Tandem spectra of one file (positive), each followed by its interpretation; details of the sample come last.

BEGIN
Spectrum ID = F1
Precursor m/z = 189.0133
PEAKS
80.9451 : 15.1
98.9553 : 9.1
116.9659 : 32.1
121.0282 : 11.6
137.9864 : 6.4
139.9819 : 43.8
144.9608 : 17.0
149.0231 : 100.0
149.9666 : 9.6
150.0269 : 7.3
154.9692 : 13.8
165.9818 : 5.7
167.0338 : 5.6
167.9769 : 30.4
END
Likely inorganic or metal-containing ion. RT = 4.9 min

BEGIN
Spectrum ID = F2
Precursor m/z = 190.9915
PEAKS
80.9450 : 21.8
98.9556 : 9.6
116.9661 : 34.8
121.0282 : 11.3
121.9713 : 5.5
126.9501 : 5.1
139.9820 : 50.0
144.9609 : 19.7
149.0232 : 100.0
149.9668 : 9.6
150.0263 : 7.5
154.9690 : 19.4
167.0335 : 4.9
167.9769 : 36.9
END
Likely calcium adduct ion: CaC4H9NO3S+. RT = 5.1 min

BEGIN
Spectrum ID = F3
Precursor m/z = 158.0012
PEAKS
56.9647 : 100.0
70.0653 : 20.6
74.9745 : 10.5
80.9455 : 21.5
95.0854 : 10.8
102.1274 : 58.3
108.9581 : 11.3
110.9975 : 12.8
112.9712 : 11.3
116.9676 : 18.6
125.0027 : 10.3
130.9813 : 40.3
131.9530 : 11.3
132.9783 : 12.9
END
No confident formula. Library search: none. RT = 5.6 min

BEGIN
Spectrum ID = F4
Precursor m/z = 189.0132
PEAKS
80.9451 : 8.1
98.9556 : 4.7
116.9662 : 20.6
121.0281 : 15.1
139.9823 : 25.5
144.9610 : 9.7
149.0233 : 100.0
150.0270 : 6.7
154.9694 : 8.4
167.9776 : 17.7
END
Likely inorganic or metal-containing ion. RT = 5.7 min

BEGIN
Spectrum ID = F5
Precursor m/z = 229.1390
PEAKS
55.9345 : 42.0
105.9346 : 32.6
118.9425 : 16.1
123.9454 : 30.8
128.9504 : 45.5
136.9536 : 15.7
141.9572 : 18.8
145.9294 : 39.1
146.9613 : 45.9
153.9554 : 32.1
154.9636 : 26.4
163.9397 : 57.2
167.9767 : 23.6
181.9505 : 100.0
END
Likely inorganic or metal-containing ion. This scan alone may not settle the call. RT = 5.8 min

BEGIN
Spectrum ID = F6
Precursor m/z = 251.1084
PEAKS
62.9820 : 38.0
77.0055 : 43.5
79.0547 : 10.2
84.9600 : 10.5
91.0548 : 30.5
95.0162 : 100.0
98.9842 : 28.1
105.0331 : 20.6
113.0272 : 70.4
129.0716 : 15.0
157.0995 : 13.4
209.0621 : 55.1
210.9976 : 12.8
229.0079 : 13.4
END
Precursor loses C3H6 to 209.0621. Low-mass fragments fit 91.0548 C7H7+, 79.0547 C6H7+. Often a marker: 91.0548 (benzyl or tropylium); isomers are possible. No confident formula. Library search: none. RT = 5.9 min

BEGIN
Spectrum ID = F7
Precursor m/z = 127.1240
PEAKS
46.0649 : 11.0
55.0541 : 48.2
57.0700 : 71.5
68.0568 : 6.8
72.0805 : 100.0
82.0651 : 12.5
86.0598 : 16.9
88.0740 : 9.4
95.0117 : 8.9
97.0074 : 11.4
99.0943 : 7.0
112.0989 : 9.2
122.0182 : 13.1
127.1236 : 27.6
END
Ion C7H15N2+, likely [M+H]+ of C7H14N2; structure open. RT = 6.0 min.
Assigned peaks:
127.1236 = C7H15N2+ (precursor)
82.0651 = C5H8N+ (loss of C2H7N)
72.0805 = C4H10N+ (loss of C3H5N)
57.0700 = C4H9+ (loss of C3H6N2)
55.0541 = C4H7+ (loss of C3H8N2)
46.0649 = C2H8N+ (loss of C5H7N)

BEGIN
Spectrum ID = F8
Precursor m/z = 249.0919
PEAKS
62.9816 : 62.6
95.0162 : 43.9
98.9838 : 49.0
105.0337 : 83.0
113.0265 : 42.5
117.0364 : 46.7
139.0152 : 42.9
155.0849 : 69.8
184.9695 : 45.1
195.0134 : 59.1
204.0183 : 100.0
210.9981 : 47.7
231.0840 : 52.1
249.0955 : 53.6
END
Precursor loses H2O to 231.0840. Low-mass fragments fit 155.0849 C12H11+. No confident formula. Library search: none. RT = 6.2 min

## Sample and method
Species: Taonia atomaria
Instrument: LCMS-qTOF
Study design: Surface metabolites of the brown alga Taonia atomaria were extracted by a brief methanol rinse and profiled by LC-MS as part of the COHESION project.
Preparation in this study: Algal surface extracted for 5 seconds with methanol; analysed by LC-qTOF mass spectrometry.
Material: algal surface extract
Extract: methanol, 5 s surface rinse
Dataset: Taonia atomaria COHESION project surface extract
Tags: Seaweed, Surface, Brown algae, Surface metabolites
